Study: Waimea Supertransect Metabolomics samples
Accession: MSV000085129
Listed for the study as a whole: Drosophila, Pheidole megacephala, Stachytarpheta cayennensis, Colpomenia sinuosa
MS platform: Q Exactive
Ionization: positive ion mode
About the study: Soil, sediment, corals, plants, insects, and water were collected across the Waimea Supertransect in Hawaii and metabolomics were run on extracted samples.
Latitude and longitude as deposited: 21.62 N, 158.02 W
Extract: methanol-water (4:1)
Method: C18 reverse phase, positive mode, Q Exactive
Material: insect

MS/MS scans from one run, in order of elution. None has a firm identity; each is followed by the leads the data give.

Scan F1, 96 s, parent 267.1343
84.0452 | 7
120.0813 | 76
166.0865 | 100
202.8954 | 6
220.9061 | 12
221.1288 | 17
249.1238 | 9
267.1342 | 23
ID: [M+H]+ of C13H18N2O4; probably H-Thr-Phe-OH, CC(O)C(N)C(=O)NC(Cc1ccccc1)C(=O)O or a near isomer. Likely class: Carboxylic acids and derivatives. Confidence 0.85.
Fragment ions: 84.0452 = C4H6NO+; 120.0813 = C8H10N+; 166.0865 = C9H12NO2+; 221.1288 = C12H17N2O2+ (CH2O2 lost); 249.1238 = C13H17N2O3+ (H2O lost); 267.1342 = precursor
Chance of each structure for C13H18N2O4 [M+H]+: H-Thr-Phe-OH, CC(O)C(N)C(=O)NC(Cc1ccccc1)C(=O)O (85%); something else (15%)

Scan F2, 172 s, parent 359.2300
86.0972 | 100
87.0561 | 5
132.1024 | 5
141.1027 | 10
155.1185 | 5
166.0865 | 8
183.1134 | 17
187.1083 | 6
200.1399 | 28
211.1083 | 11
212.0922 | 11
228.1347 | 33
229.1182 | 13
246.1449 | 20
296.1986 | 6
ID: Tentatively Leu-Asn-Ile, CCC(C)C(NC(=O)C(CC(N)=O)NC(=O)C(N)CC(C)C)C(=O)O or a related isomer (C16H30N4O5, [M+H]+). Confidence 0.52.
Fragment ions: 86.0972 = C5H12N+; 87.0561 = C3H7N2O+; 132.1024 = C6H14NO2+; 141.1027 = C7H13N2O+; 155.1185 = C8H15N2O+; 166.0865 = C9H12NO2+; 183.1134 = C9H15N2O2+; 187.1083 = C8H15N2O3+; 200.1399 = C9H18N3O2+; 211.1083 = C10H15N2O3+; 212.0922 = C10H14NO4+; 228.1347 = C10H18N3O3+; 296.1986 = C15H26N3O3+ (CH5NO2 lost)
Chance of each structure for C16H30N4O5 [M+H]+: Leu-Asn-Ile, CCC(C)C(NC(=O)C(CC(N)=O)NC(=O)C(N)CC(C)C)C(=O)O (17%); Ile-Asn-Ile, CCC(C)C(N)C(=O)NC(CC(N)=O)C(=O)NC(C(=O)O)C(C)CC (12%); Ile-Asn-Leu, CCC(C)C(N)C(=O)NC(CC(N)=O)C(=O)NC(CC(C)C)C(=O)O (7%); Leu-Asn-Leu, CC(C)CC(N)C(=O)NC(CC(N)=O)C(=O)NC(CC(C)C)C(=O)O (6%); something else (58%)

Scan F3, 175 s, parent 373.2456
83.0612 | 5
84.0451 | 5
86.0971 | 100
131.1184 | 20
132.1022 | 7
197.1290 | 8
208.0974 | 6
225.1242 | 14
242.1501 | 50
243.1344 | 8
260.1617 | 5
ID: Tentatively Gln-Leu-Ile, CCC(C)C(NC(=O)C(CC(C)C)NC(=O)C(N)CCC(N)=O)C(=O)O or a related isomer (C17H32N4O5, [M+H]+). Confidence 0.51.
Fragment ions: 83.0612 = C4H7N2+; 84.0451 = C4H6NO+; 86.0971 = C5H12N+; 131.1184 = C6H15N2O+; 132.1022 = C6H14NO2+; 197.1290 = C10H17N2O2+; 225.1242 = C11H17N2O3+; 243.1344 = C11H19N2O4+; 260.1617 = C11H22N3O4+

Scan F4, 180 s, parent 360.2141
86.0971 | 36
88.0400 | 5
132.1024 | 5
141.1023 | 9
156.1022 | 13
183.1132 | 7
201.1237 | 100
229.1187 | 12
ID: Tentatively Asp-Leu-Ile, CCC(C)C(NC(=O)C(CC(C)C)NC(=O)C(N)CC(=O)O)C(=O)O or a related isomer (C16H29N3O6, [M+H]+). Likely class: Polypeptides. Confidence 0.52.
Fragment ions: 86.0971 = C5H12N+; 88.0400 = C3H6NO2+; 132.1024 = C6H14NO2+; 141.1023 = C7H13N2O+; 156.1022 = C8H14NO2+; 183.1132 = C9H15N2O2+; 201.1237 = C9H17N2O3+; 229.1187 = C10H17N2O4+
Chance of each structure for C16H29N3O6 [M+H]+: Asp-Ile-Ile, CCC(C)C(NC(=O)C(NC(=O)C(N)CC(=O)O)C(C)CC)C(=O)O (11%); Asp-Leu-Ile, CCC(C)C(NC(=O)C(CC(C)C)NC(=O)C(N)CC(=O)O)C(=O)O (8%); Asp-Leu-Leu, CC(C)CC(NC(=O)C(CC(C)C)NC(=O)C(N)CC(=O)O)C(=O)O (7%); Asp-Ile-Leu, CCC(C)C(NC(=O)C(N)CC(=O)O)C(=O)NC(CC(C)C)C(=O)O (7%); something else (67%)

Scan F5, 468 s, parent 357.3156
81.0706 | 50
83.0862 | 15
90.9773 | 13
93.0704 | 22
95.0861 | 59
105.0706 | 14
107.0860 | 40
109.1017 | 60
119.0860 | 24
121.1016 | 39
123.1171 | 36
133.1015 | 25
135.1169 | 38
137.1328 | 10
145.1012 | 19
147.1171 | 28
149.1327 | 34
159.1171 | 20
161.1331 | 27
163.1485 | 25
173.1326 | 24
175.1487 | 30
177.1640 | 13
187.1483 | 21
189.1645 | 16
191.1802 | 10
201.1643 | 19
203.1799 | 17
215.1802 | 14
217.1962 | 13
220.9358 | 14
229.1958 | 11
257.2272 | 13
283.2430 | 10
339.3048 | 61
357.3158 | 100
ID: The ion is C25H41O+. Confidence 0.99.
Fragment ions: 81.0706 = C6H9+; 83.0862 = C6H11+; 93.0704 = C7H9+; 95.0861 = C7H11+; 105.0706 = C8H9+; 107.0860 = C8H11+; 109.1017 = C8H13+; 119.0860 = C9H11+; 121.1016 = C9H13+; 123.1171 = C9H15+; 133.1015 = C10H13+; 135.1169 = C10H15+; 137.1328 = C10H17+; 145.1012 = C11H13+; 147.1171 = C11H15+; 149.1327 = C11H17+; 159.1171 = C12H15+; 161.1331 = C12H17+; 163.1485 = C12H19+; 173.1326 = C13H17+; 175.1487 = C13H19+; 177.1640 = C13H21+; 187.1483 = C14H19+; 189.1645 = C14H21+; 191.1802 = C14H23+; 201.1643 = C15H21+; 203.1799 = C15H23+; 215.1802 = C16H23+; 217.1962 = C16H25+; 229.1958 = C17H25+; 257.2272 = C19H29+; 283.2430 = C21H31+ (C4H10O lost); 357.3158 = precursor

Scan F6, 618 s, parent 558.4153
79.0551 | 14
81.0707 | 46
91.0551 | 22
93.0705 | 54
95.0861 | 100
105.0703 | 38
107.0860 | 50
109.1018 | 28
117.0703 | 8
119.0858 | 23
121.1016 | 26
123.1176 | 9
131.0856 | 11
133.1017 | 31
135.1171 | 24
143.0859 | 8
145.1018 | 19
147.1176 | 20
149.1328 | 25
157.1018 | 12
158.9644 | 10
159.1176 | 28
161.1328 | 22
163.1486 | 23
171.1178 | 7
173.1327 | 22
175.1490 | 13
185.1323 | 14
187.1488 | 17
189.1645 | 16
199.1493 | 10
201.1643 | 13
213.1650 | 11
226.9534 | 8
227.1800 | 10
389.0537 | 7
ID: Tentative composition C34H56NO5+. Confidence 0.54.
Fragment ions: 79.0551 = C6H7+; 81.0707 = C6H9+; 91.0551 = C7H7+; 93.0705 = C7H9+; 95.0861 = C7H11+; 105.0703 = C8H9+; 107.0860 = C8H11+; 109.1018 = C8H13+; 117.0703 = C9H9+; 119.0858 = C9H11+; 121.1016 = C9H13+; 123.1176 = C9H15+; 131.0856 = C10H11+; 133.1017 = C10H13+; 135.1171 = C10H15+; 143.0859 = C11H11+; 145.1018 = C11H13+; 147.1176 = C11H15+; 149.1328 = C11H17+; 157.1018 = C12H13+; 159.1176 = C12H15+; 161.1328 = C12H17+; 163.1486 = C12H19+; 171.1178 = C13H15+; 173.1327 = C13H17+; 175.1490 = C13H19+; 187.1488 = C14H19+; 189.1645 = C14H21+; 199.1493 = C15H19+; 201.1643 = C15H21+; 213.1650 = C16H21+; 227.1800 = C17H23+
